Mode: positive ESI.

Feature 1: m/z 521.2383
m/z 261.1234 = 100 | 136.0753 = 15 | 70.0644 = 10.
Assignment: Ion formula C28H33N4O6+; adduct and structure open. A better scan would help confirm this. Confidence 0.93. Retention time: 105 s.
Assigned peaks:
  70.0644 = C4H8N+
  136.0753 = C8H10NO+
  261.1234 = C14H17N2O3+

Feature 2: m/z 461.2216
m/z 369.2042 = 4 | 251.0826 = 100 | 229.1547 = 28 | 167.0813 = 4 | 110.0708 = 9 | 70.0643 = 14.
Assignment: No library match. Ranked ion formulas (unconfirmed): C23H33N4O4S+ (85% of fragment height). By mass alone: 110.0708 C5H8N3+. Retention time: 167 s.

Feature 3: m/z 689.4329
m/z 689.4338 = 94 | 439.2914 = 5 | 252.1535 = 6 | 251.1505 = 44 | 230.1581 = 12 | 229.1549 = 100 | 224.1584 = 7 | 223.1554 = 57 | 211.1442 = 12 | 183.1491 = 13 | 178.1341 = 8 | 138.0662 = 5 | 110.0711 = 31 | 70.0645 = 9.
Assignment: [M+H]+ of C34H56N8O7; a weak lead is CC(C)CC(NC(=O)C1CCCN1C(=O)C(CC(C)C)NC(=O)C1CCCN1C(=O)C(CC(C)C)NC(=O)C(N)Cc1cnc[nH]1)C(=O)O or something close to it. Confidence 0.51. Retention time: 315 s.
Candidates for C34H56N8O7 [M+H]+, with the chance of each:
  0.31 CC(C)CC(NC(=O)C1CCCN1C(=O)C(CC(C)C)NC(=O)C1CCCN1C(=O)C(CC(C)C)NC(=O)C(N)Cc1cnc[nH]1)C(=O)O
  0.04 CC(C)CC(N)C(=O)NC(Cc1cnc[nH]1)C(=O)NC(CC(C)C)C(=O)N1CCCC1C(=O)NC(CC(C)C)C(=O)N1CCCC1C(=O)O
  0.65 something else
Assigned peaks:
  70.0645 = C4H8N+
  110.0711 = C5H8N3+
  138.0662 = C6H8N3O+
  178.1341 = C10H16N3+
  183.1491 = C10H19N2O+
  211.1442 = C11H19N2O2+
  223.1554 = C11H19N4O+
  229.1549 = C11H21N2O3+
  251.1505 = C12H19N4O2+
  689.4338 = C34H57N8O7+ (precursor)

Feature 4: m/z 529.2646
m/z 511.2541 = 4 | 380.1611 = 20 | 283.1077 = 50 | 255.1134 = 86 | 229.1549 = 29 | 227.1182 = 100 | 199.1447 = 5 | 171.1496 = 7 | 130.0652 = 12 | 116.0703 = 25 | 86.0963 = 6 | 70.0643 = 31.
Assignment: Tentative composition C27H37N4O7+. This ion alone may not settle the call. Confidence 0.85. Retention time: 430 s.
Assigned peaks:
  70.0643 = C4H8N+
  86.0963 = C5H12N+
  116.0703 = C5H10NO2+
  130.0652 = C9H8N+
  171.1496 = C9H19N2O+
  199.1447 = C10H19N2O2+
  227.1182 = C14H15N2O+
  229.1549 = C11H21N2O3+
  255.1134 = C15H15N2O2+
  283.1077 = C16H15N2O3+
  380.1611 = C21H22N3O4+ (C6H15NO3 lost)

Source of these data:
Sample origin: Burkholderia dolosa
Instrument: impact II
Time: 48 h
Treatment: untreated control
Medium: LB
Strain: AU0158
Extract: solid-phase extraction
Project: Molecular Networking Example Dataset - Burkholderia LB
Keywords: Burkholderia, ornibactin
Accession: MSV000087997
